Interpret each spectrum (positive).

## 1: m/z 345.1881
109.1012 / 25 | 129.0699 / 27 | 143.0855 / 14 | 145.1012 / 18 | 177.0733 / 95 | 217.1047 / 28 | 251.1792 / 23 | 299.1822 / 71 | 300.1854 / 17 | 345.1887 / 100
Likely formula C21H28O2S ([M+H]+, ion C21H29O2S+). Class: Prenol lipids. Estimated probability 0.86. Retention 293 s.
Peak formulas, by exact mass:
109.1012: C8H13+
129.0699: C10H9+
143.0855: C11H11+
145.1012: C11H13+
177.0733: C11H13S+ loss of C10H16O2
217.1047: C14H17S+ loss of C7H12O2
251.1792: C19H23+ loss of C2H6O2S
299.1822: C20H27S+ loss of CH2O2
345.1887: C21H29O2S+ (precursor)

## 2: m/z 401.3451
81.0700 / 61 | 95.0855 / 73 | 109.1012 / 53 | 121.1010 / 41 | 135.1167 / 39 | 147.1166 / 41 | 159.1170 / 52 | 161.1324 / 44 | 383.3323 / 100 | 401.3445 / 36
Small ions: 161.1324 C12H17+, 159.1170 C12H15+, 147.1166 C11H15+, 135.1167 C10H15+, 109.1012 C8H13+, 95.0855 C7H11+, 81.0700 C6H9+. Retention 294 s.

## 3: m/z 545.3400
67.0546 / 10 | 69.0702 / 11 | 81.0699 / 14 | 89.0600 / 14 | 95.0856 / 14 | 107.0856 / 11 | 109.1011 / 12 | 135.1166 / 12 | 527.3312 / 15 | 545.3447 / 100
Neutral losses: H2O to 527.3312. Small ions: 135.1166 C10H15+, 109.1011 C8H13+, 107.0856 C8H11+, 95.0856 C7H11+, 89.0600 C4H9O2+, 81.0699 C6H9+, 69.0702 C5H9+, 67.0546 C5H7+. Tentative formulas, best first: C27H49N2O9+ (96% of fragment height). Retention 292 s.

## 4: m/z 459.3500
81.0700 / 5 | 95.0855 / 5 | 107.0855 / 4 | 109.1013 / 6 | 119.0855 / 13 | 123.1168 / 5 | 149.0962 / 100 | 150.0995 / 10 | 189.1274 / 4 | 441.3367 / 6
Tentative composition C29H47O4+. Estimated probability 0.52. Retention 293 s.
Peak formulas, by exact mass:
81.0700: C6H9+
95.0855: C7H11+
109.1013: C8H13+
119.0855: C9H11+
123.1168: C9H15+
149.0962: C10H13O+
189.1274: C13H17O+
441.3367: C29H45O3+ loss of H2O

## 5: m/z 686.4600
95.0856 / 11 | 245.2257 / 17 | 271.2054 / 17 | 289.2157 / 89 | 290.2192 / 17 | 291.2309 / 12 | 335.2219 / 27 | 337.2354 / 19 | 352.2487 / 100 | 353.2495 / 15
Tentative composition C40H64NO8+. Another ion of the same compound would help confirm this. Estimated probability 0.54. Retention 292 s.
Peak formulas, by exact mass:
95.0856: C7H11+
245.2257: C18H29+
271.2054: C19H27O+
289.2157: C19H29O2+
291.2309: C19H31O2+
335.2219: C20H31O4+
337.2354: C20H33O4+
352.2487: C20H34NO4+

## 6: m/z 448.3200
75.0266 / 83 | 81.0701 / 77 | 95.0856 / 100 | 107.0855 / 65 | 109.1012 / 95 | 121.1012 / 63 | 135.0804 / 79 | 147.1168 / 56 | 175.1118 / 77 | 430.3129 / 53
Small ions: 147.1168 C11H15+, 109.1012 C8H13+, 107.0855 C8H11+, 95.0856 C7H11+, 81.0701 C6H9+. Retention 293 s.

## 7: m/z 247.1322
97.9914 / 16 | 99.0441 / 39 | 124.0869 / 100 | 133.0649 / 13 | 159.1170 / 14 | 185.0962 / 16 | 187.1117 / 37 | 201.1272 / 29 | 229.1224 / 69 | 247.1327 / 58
Ion formula C15H19O3+; adduct and structure open. Estimated probability 1.00. Retention 294 s.
Peak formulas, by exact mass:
99.0441: C5H7O2+ loss of C10H12O
133.0649: C9H9O+ loss of C6H10O2
159.1170: C12H15+ loss of C3H4O3
185.0962: C13H13O+ loss of C2H6O2
187.1117: C13H15O+ loss of C2H4O2
201.1272: C14H17O+ loss of CH2O2
229.1224: C15H17O2+ loss of H2O
247.1327: C15H19O3+ (precursor)

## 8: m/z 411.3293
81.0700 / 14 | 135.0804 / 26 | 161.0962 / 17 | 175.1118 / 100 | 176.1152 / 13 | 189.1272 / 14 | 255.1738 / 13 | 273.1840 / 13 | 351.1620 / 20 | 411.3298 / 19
Tentative formulas, best first: C25H47O2S+ (67% of fragment height). Assuming C25H47O2S+: peaks explained: 189.1272 C13H17O+, 175.1118 C12H15O+, 161.0962 C11H13O+, 135.0804 C9H11O+, 81.0700 C6H9+. Retention 293 s.

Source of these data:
Source: Rattus norvegicus
Mass spectrometer: Q Exactive
Material: feces
Project: ONR RatStudy
Accession: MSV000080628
